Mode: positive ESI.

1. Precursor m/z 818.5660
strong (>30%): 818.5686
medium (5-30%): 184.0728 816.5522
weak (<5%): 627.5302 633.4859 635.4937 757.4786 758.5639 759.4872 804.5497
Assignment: Best ion formula, uncertain: C47H81NO8P+. This scan alone may not settle the call. RT = 6.1 min

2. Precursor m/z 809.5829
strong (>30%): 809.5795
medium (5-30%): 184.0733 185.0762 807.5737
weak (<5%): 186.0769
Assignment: Best ion formula, uncertain: C45H82N2O8P+. RT = 6.0 min

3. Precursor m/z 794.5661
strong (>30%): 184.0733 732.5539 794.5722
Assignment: The ion is C45H81NO8P+. RT = 6.1 min

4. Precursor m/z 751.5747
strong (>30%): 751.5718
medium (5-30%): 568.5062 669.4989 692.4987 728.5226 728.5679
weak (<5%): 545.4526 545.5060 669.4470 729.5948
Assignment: Ion C41H81N2NaO6P+, likely [M+Na]+ of C41H81N2O6P; structure open. Class: Sphingolipids. Estimated probability 0.96. RT = 6.1 min.
Annotated peaks: 692.4987 C38H72NNaO6P+ (C3H9N lost); 751.5718 precursor

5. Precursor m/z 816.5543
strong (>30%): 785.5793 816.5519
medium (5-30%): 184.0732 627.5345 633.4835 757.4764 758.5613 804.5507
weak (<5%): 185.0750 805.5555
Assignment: Best ion formula, uncertain: C45H80NNaO8P+. Another ion of the same compound would help confirm this. RT = 6.1 min

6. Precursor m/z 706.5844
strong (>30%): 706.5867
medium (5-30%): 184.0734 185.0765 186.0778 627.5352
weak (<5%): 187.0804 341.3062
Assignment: Formula candidates: C38H81N3O6P+, score 0.19. RT = 5.9 min

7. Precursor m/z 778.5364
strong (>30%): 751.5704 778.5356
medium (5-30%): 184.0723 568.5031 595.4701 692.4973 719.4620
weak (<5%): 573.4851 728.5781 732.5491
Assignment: Best ion formula, uncertain: C44H77NO8P+. Class: Glycerophospholipids. Estimated probability 0.70. RT = 6.1 min.
Annotated peaks: 184.0723 C5H15NO4P+; 573.4851 C37H65O4+; 692.4973 C40H71NO6P+ (C4H6O2 lost); 719.4620 C41H68O8P+ (C3H9N lost); 778.5356 precursor

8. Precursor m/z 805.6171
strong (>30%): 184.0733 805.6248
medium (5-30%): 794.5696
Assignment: Ion C47H86N2O6P+, likely [M+H]+ of C47H85N2O6P; structure open. Class: Sphingolipids. Estimated probability 0.87. RT = 6.2 min.
Annotated peaks: 184.0733 C5H15NO4P+; 805.6248 precursor

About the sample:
Source: Mus musculus
Time: 10 months
Material: plasma
Treatment: maternal control diet plus BPA
Data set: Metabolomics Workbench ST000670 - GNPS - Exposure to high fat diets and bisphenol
